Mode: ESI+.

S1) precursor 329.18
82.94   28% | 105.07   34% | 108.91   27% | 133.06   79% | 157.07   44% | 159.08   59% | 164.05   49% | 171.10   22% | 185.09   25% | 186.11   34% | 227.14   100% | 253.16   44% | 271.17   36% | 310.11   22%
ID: Tentative composition C20H25O4+. Retention time: 231 s.

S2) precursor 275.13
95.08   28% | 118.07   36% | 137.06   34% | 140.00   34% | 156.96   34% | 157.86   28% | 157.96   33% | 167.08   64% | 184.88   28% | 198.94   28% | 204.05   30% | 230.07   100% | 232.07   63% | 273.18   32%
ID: Tentative composition C16H20ClN2+. Retention time: 216 s.

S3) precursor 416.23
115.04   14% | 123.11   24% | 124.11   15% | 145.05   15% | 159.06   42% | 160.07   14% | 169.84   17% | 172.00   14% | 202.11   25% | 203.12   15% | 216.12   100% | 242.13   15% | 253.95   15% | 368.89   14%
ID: C20H34NO8+; most likely C20H33NO8 as [M+H]+. No structure assigned. A better scan would help confirm this. (p = 0.76). Retention time: 189 s.
Structure candidates for C20H33NO8 [M+H]+, most likely first: COC(=O)CCC(=O)OCCN1C(C)(C)CC(OC(=O)CCC(=O)O)CC1(C)C (in silico): 0.13; none of these: 0.87

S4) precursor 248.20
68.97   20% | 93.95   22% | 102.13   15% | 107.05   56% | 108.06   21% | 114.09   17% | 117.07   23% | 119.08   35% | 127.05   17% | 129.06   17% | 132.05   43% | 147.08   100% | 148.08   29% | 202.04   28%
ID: C16H26NO+; most likely C16H25NO as [M+H]+. No structure assigned. Retention time: 207 s.

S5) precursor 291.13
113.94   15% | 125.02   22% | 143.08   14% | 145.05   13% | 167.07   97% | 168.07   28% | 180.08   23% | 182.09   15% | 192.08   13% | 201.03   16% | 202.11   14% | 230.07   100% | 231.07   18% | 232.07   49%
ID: [M+H]+ of C16H19ClN2O; best candidate, uncertain: carbinoxamine, CN(C)CCOC(c1ccc(Cl)cc1)c1ccccn1. (p = 0.58). Retention time: 209 s.
Structure candidates for C16H19ClN2O [M+H]+, most likely first: carbinoxamine, CN(C)CCOC(c1ccc(Cl)cc1)c1ccccn1: 0.58; C[N+](C)([O-])CCC(c1ccc(Cl)cc1)c1ccccn1: 0.27; none of these: 0.15

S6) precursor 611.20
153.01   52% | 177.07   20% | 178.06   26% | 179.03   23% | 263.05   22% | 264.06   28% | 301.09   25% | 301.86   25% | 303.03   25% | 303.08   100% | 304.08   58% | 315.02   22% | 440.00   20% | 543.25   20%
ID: [M+H]+ of C28H34O15; probably Neohesperidin, COc1ccc(C2CC(=O)c3c(O)cc(OC4OC(CO)C(O)C(O)C4OC4OC(C)C(O)C(O)C4O)cc3O2)cc1O or a near isomer. (p = 0.72). Retention time: 212 s.
Structure candidates for C28H34O15 [M+H]+, most likely first: Hesperidin, COc1ccc(C2CC(=O)c3c(O)cc(OC4OC(COC5OC(C)C(O)C(O)C5O)C(O)C(O)C4O)cc3O2)cc1O: 0.26; COc1ccc(C2CC(=O)c3c(O)cc(O)cc3O2)cc1OC1OC(COC2OC(C)C(O)C(O)C2O)C(O)C(O)C1O: 0.07; Cc1cc(C2CC(=O)c3c(O)cc(O)cc3O2)cc(OC2OC(C)C(OC3OC(CO)C(O)C(O)C3O)C(O)C2O)c1O: 0.07; Neohesperidin, COc1ccc(C2CC(=O)c3c(O)cc(OC4OC(CO)C(O)C(O)C4OC4OC(C)C(O)C(O)C4O)cc3O2)cc1O: 0.04; COc1cc(O)cc(C2CC(=O)c3c(O)cc(OC4OC(CO)C(O)C(O)C4OC4OC(C)C(O)C(O)C4O)cc3O2)c1: 0.04; none of these: 0.52

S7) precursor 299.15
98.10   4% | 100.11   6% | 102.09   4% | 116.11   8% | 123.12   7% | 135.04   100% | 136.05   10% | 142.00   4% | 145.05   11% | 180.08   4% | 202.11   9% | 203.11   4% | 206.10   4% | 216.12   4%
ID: [M+H]+ of C16H18N4O2; best candidate, uncertain: Nialamide, O=C(CCNNC(=O)c1ccncc1)NCc1ccccc1. A better scan would help confirm this. (p = 0.57). Retention time: 193 s.
Structure candidates for C16H18N4O2 [M+H]+, most likely first: Nialamide, O=C(CCNNC(=O)c1ccncc1)NCc1ccccc1: 0.57; none of these: 0.43

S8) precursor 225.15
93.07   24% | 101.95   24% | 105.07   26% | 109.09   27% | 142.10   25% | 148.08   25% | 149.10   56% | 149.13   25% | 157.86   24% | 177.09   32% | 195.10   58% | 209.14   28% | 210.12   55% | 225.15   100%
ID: Tentative composition C13H21O3+. A better scan would help confirm this. Retention time: 280 s.

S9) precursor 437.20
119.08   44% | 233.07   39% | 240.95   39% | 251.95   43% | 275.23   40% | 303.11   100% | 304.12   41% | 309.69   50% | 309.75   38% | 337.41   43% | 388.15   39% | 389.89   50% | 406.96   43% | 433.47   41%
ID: Tentative composition C24H30NaO6+. Another ion of the same compound would help confirm this. Retention time: 312 s.

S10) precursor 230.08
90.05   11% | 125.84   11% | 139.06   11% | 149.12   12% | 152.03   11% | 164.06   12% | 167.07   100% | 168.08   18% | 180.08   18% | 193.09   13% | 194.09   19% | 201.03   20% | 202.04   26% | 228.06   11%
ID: The ion is C14H13ClN+. A better scan would help confirm this. (p = 0.97). Retention time: 200 s.
Structure candidates for C14H14ClNO [M+H-H2O]+, most likely first: 3-(4-chlorophenyl)-3-pyridin-2-ylpropan-1-ol, OCCC(c1ccc(Cl)cc1)c1ccccn1: 0.17; none of these: 0.83

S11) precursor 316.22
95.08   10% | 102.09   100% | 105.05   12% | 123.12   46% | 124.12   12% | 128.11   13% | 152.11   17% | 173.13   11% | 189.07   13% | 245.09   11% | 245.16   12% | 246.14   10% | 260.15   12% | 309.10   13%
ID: Tentative composition C16H30NO5+. A better scan would help confirm this. (p = 0.70). Retention time: 178 s.
Structure candidates, most likely first: COC(=O)CCC(=O)OCCN1C(C)(C)CC(O)CC1(C)C as [M+H]+: 0.09; CCC=CC[N+](C)(CCOC)CCOC(=O)CCC(=O)OC as [M]+: 0.04; none of these: 0.87

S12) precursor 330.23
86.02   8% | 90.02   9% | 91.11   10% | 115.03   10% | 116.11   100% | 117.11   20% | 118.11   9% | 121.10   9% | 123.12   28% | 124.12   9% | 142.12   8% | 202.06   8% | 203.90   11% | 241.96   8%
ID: C17H32NO5+; most likely C17H31NO5 as [M+H]+. No structure assigned. A better scan would help confirm this. (p = 0.71). Retention time: 187 s.

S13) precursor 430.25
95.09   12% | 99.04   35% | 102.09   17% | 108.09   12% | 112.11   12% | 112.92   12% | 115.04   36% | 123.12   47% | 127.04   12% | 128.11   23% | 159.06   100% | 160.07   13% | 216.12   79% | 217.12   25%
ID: [M+H]+ of C21H35NO8; best candidate, uncertain: COC(=O)CCC(=O)OCCN1C(C)(C)CC(OC(=O)CCC(=O)OC)CC1(C)C. A better scan would help confirm this. (p = 0.58). Retention time: 204 s.
Structure candidates for C21H35NO8 [M+H]+, most likely first: COC(=O)CCC(=O)OCCN1C(C)(C)CC(OC(=O)CCC(=O)OC)CC1(C)C: 0.58; none of these: 0.42

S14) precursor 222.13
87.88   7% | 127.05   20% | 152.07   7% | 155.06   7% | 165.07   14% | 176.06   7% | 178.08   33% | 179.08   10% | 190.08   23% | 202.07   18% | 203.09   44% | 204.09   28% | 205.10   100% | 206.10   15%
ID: Tentative composition C16H16N+. A better scan would help confirm this. (p = 0.82). Retention time: 202 s.

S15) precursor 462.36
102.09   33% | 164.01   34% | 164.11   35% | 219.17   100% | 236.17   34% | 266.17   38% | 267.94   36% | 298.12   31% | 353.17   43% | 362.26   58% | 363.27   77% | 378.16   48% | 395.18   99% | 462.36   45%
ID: Tentative composition C28H48NO4+. A better scan would help confirm this. Retention time: 284 s.

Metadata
MS platform: maXis
Preparation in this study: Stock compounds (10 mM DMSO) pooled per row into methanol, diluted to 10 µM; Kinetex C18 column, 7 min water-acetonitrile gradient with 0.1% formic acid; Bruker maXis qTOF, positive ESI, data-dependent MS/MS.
Sample metadata: run type: standard; dose: 10 µM; extract: methanol
Study: NIH Pharmacologically Active Library
Accession: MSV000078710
